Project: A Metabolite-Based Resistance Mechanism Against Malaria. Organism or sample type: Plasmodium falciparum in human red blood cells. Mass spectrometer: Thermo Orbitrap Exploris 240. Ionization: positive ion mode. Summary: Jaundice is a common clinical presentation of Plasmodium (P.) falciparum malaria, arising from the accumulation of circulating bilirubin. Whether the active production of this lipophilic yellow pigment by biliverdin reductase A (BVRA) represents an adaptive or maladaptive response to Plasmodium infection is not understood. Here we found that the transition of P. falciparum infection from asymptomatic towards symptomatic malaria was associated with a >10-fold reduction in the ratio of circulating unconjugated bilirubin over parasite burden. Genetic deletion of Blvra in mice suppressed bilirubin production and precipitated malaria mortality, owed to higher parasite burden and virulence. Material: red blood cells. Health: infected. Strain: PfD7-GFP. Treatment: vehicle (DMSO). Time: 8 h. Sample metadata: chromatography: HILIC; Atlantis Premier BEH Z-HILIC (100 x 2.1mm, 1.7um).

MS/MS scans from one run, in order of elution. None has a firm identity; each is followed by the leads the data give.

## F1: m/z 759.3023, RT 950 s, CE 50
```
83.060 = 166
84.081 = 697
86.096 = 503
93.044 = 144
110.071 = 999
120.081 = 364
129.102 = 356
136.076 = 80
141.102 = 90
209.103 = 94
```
By mass alone: 141.102 C7H13N2O+, 136.076 C8H10NO+, 129.102 C6H13N2O+, 120.081 C8H10N+, 110.071 C5H8N3+, 93.044 C5H5N2+, 86.096 C5H12N+, 84.081 C5H10N+, 83.060 C4H7N2+. The spectrum may be mixed.

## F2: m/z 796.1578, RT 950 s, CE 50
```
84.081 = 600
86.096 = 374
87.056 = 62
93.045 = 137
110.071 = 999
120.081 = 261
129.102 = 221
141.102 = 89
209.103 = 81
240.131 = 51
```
By mass alone: 141.102 C7H13N2O+, 129.102 C6H13N2O+, 120.081 C8H10N+, 110.071 C5H8N3+, 93.045 C5H5N2+, 86.096 C5H12N+, 84.081 C5H10N+. The spectrum may be mixed.

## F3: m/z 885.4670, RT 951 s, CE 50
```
93.045 = 87 C5H5N2+
110.071 = 999 C5H8N3+
120.081 = 442 C8H10N+
129.102 = 355 C6H13N2O+
136.076 = 116 C8H10NO+
166.063 = 60
183.113 = 57 C9H15N2O2+
186.127 = 55
213.087 = 62
237.134 = 65
```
Ion formula probably C39H61N14O10+. This ion alone may not settle the call. Estimated probability 0.57.

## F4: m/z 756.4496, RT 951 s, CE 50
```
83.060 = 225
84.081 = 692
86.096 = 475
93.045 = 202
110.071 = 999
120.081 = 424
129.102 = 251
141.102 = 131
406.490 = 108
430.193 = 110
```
By mass alone: 141.102 C7H13N2O+, 129.102 C6H13N2O+, 110.071 C5H8N3+, 93.045 C5H5N2+, 86.096 C5H12N+, 84.081 C5H10N+, 83.060 C4H7N2+. The spectrum may be mixed.

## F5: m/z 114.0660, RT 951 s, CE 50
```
44.049 = 907 C2H6N+ (C2H2N2O lost)
72.081 = 84
77.989 = 61
114.066 = 999 C4H8N3O+ (precursor)
```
Likely formula C4H7N3O ([M+H]+, ion C4H8N3O+). Estimated probability 0.78.
Chance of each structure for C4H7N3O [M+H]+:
  Creatinine, CN1CC(=O)NC1=N 0.36
  other 0.64

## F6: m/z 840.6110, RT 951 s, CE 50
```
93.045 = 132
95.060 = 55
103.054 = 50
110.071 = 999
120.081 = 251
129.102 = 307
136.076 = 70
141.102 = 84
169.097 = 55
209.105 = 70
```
Likely multiply charged ion. This ion alone may not settle the call. Estimated probability 0.90. The spectrum may be mixed.

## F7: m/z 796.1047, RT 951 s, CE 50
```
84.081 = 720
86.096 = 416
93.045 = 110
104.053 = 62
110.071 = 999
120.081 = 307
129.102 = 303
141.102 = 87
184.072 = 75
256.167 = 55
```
By mass alone: 141.102 C7H13N2O+, 129.102 C6H13N2O+, 120.081 C8H10N+, 110.071 C5H8N3+, 93.045 C5H5N2+, 86.096 C5H12N+, 84.081 C5H10N+. The spectrum may be mixed.

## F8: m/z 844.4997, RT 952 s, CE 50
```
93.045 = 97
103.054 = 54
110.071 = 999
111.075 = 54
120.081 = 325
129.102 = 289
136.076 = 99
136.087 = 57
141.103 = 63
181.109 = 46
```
By mass alone: 136.087 C7H10N3+, 136.076 C8H10NO+, 129.102 C6H13N2O+, 120.081 C8H10N+, 110.071 C5H8N3+, 103.054 C8H7+, 93.045 C5H5N2+. The spectrum may be mixed.

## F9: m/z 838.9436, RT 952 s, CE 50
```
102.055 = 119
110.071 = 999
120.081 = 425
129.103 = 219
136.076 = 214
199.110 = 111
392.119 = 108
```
By mass alone: 129.103 C6H13N2O+, 120.081 C8H10N+, 110.071 C5H8N3+, 102.055 C4H8NO2+. The spectrum may be mixed.

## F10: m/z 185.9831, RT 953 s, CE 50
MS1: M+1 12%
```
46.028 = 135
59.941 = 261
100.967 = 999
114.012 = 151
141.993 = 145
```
Likely inorganic or metal-containing ion. This scan alone may not settle the call. Estimated probability 0.78.

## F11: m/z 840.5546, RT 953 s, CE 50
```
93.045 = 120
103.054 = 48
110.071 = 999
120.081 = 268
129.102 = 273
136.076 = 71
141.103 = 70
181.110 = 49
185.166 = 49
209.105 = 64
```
By mass alone: 141.103 C7H13N2O+, 136.076 C8H10NO+, 129.102 C6H13N2O+, 120.081 C8H10N+, 110.071 C5H8N3+, 93.045 C5H5N2+. The spectrum may be mixed.

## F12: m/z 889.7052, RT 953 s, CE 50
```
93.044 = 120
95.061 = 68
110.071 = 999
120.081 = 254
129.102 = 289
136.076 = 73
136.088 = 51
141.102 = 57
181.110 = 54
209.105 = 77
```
By mass alone: 141.102 C7H13N2O+, 136.076 C8H10NO+, 129.102 C6H13N2O+, 120.081 C8H10N+, 110.071 C5H8N3+, 95.061 C5H7N2+, 93.044 C5H5N2+. The spectrum may be mixed.

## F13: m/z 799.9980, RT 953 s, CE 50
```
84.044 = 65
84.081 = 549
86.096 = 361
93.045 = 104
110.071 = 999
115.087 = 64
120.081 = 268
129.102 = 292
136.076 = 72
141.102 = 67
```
By mass alone: 141.102 C7H13N2O+, 136.076 C8H10NO+, 129.102 C6H13N2O+, 120.081 C8H10N+, 115.087 C5H11N2O+, 110.071 C5H8N3+, 93.045 C5H5N2+, 86.096 C5H12N+, 84.081 C5H10N+, 84.044 C4H6NO+. The spectrum may be mixed.

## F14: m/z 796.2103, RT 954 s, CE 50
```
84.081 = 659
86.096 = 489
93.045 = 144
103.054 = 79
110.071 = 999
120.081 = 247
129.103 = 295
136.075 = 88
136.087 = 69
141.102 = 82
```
By mass alone: 136.087 C7H10N3+, 136.075 C8H10NO+, 129.103 C6H13N2O+, 120.081 C8H10N+, 110.071 C5H8N3+, 103.054 C8H7+, 93.045 C5H5N2+, 86.096 C5H12N+, 84.081 C5H10N+. The spectrum may be mixed.

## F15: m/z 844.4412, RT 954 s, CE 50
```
93.045 = 120 C5H5N2+
95.060 = 55 C5H7N2+
110.071 = 999 C5H8N3+
111.075 = 50
120.081 = 290 C8H10N+
129.102 = 289 C6H13N2O+
136.075 = 56 C8H10NO+
136.087 = 49 C7H10N3+
141.102 = 53 C7H13N2O+
209.104 = 68 C9H13N4O2+
```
Ion formula probably C37H58N13O10+. This scan alone may not settle the call. Estimated probability 0.71. The spectrum may be mixed.
